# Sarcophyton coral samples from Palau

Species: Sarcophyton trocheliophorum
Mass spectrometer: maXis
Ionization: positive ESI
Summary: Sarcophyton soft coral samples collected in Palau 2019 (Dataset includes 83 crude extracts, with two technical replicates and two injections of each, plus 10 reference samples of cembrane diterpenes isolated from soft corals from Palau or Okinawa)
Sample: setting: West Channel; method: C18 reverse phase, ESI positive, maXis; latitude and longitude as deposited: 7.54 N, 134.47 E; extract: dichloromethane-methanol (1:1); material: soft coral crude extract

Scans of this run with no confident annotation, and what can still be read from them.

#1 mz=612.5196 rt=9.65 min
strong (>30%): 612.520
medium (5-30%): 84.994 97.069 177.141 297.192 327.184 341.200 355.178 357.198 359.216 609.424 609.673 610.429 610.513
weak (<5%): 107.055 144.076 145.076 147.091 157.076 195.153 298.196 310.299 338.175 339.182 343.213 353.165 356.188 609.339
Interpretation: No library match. No confident formula.

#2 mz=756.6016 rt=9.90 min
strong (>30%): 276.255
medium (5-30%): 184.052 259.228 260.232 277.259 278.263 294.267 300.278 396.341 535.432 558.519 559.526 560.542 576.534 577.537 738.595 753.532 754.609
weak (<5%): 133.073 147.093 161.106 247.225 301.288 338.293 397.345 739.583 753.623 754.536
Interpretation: Ion formula probably C43H82NO9+. This scan alone may not settle the call.

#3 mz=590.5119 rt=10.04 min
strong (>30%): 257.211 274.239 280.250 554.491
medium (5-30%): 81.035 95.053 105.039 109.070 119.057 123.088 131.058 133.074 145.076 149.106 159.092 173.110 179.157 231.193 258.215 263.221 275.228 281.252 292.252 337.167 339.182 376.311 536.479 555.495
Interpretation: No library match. No confident formula. Losses from the precursor: 2 H2O to 554.491, 3 H2O to 536.479.

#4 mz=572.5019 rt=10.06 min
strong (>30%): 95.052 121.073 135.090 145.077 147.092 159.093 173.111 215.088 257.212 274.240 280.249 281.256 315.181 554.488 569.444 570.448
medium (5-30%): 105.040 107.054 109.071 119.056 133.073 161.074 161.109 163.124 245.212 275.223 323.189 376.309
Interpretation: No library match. No confident formula.

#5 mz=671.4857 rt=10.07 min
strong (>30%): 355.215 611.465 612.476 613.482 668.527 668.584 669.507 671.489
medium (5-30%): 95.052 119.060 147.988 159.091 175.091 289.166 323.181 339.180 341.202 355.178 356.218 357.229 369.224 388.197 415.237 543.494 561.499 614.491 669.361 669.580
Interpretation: Ion formula probably C39H68NaO7+. This scan alone may not settle the call.

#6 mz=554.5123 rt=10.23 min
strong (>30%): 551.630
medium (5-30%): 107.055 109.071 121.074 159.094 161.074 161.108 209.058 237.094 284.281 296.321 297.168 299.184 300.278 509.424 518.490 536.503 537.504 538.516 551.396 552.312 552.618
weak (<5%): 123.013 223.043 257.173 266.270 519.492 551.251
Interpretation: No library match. No confident formula. Losses from the precursor: 2 H2O to 518.490. Small ions: 161.108 C10H13N2+.

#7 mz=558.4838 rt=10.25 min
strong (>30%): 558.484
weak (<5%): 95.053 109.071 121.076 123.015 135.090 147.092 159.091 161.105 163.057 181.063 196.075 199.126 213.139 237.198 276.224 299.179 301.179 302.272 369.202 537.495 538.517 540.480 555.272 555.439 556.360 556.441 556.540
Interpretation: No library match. No confident formula.

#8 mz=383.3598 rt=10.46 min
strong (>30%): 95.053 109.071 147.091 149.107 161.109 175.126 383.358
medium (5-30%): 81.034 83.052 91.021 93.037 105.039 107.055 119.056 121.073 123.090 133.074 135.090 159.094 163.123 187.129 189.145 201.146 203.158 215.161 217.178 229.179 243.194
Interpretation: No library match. No confident formula. Small ions: 163.123 C10H15N2+, 149.107 C9H13N2+.

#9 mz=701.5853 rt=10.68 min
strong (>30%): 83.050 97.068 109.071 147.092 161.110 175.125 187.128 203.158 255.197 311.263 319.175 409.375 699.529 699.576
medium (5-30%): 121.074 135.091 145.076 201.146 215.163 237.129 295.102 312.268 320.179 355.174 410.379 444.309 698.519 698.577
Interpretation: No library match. No confident formula.

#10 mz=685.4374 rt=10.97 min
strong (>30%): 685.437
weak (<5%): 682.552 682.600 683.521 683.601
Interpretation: Ion formula C42H63NaO4P+; adduct and structure open. Another ion of the same compound would help confirm this.

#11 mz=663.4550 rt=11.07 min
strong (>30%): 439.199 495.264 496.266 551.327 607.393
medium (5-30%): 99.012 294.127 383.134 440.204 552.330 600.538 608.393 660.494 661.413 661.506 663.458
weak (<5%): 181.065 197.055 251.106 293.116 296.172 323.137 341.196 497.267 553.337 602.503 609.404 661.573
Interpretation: Likely Tris(2,4-di-tert-butylphenyl)phosphate, CC(C)(C)c1ccc(OP(=O)(Oc2ccc(C(C)(C)C)cc2C(C)(C)C)Oc2ccc(C(C)(C)C)cc2C(C)(C)C)c(C(C)(C)C)c1 (C42H63O4P, [M+H]+). Estimated probability 0.81.
Chance of each structure for C42H63O4P [M+H]+: 81% Tris(2,4-di-tert-butylphenyl)phosphate, CC(C)(C)c1ccc(OP(=O)(Oc2ccc(C(C)(C)C)cc2C(C)(C)C)Oc2ccc(C(C)(C)C)cc2C(C)(C)C)c(C(C)(C)C)c1 | 19% not listed
Assigned peaks: 663.458: C42H64O4P+ (precursor) | 607.393: C38H56O4P+ loss of C4H8 | 551.327: C34H48O4P+ loss of C8H16 | 495.264: C30H40O4P+ loss of C12H24

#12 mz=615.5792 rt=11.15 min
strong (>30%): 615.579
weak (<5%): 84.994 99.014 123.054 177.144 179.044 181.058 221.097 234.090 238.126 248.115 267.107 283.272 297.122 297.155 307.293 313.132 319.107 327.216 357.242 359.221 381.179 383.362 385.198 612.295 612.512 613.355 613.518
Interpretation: Likely inorganic or metal-containing ion. This scan alone may not settle the call. Estimated probability 0.77.

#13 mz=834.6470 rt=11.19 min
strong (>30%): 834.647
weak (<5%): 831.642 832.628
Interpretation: Ion formula probably C47H89NNaO9+. Another ion of the same compound would help confirm this.

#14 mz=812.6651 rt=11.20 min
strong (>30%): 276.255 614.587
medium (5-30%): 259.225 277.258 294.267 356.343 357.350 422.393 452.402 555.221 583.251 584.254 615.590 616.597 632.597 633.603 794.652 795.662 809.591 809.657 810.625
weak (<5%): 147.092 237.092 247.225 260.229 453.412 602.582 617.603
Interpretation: Ion formula probably C47H90NO9+.

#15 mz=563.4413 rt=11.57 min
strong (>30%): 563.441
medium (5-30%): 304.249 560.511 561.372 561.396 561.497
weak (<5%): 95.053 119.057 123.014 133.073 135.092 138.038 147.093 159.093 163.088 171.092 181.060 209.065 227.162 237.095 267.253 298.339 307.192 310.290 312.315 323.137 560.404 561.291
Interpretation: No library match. No confident formula. Small ions: 171.092 C11H11N2+.

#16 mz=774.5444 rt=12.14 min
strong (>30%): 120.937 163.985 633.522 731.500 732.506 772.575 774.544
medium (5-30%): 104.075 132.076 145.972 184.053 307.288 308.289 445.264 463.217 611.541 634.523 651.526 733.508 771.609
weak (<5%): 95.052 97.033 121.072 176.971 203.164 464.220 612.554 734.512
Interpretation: A weak lead: PE O-38:5, C43H78NO7P, [M+Na]+. Another ion of the same compound would help confirm this. Estimated probability 0.58.
Assigned peaks: 774.544: C43H78NNaO7P+ (precursor) | 732.506: C41H74NaO7P+• | 731.500: C41H73NaO7P+ loss of C2H5N | 611.541: C41H71O3+ loss of C2H7NNaO4P | 203.164: C11H23O3+

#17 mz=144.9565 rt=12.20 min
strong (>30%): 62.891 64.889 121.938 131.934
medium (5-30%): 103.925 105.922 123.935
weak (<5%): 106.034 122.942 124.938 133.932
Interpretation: Likely inorganic or metal-containing ion. Estimated probability 0.80.

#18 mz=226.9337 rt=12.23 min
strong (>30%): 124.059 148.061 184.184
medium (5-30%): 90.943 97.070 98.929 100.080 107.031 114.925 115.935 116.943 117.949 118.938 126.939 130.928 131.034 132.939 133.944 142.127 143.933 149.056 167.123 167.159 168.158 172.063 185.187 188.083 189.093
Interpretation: Likely inorganic or metal-containing ion. This scan alone may not settle the call. Estimated probability 0.78.

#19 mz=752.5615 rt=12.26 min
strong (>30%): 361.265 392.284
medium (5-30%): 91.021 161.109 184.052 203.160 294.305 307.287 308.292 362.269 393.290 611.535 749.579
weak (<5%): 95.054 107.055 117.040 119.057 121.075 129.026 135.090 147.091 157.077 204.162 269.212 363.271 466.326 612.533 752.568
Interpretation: A weak lead: PE O-38:5, C43H78NO7P, [M+H]+. This scan alone may not settle the call. Estimated probability 0.64.
Assigned peaks: 269.212: C16H29O3+
